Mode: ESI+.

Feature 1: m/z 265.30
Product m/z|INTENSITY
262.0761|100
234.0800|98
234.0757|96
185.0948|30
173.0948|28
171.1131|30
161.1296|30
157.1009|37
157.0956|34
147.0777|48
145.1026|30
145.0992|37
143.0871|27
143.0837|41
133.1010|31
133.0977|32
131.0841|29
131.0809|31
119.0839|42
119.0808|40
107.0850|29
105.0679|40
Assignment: Formula: undetermined. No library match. RT 18.6 min.

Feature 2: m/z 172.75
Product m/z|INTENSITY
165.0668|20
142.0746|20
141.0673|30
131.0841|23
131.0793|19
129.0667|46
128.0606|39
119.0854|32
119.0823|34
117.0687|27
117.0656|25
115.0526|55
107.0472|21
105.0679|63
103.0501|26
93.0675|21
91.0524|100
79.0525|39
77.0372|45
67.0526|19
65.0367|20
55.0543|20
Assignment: Formula: undetermined. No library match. RT 18.6 min.

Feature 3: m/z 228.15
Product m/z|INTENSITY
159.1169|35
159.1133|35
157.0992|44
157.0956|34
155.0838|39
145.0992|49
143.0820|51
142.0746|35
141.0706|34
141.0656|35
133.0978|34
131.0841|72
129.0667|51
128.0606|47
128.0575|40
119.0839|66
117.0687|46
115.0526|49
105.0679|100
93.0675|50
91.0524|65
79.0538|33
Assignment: Fragments with one fitting formula: 159.1169 C12H15+. Formula: undetermined. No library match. RT 18.6 min.

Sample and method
Study organism: Water
This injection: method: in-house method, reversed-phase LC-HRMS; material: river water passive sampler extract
Tags: Network
MassIVE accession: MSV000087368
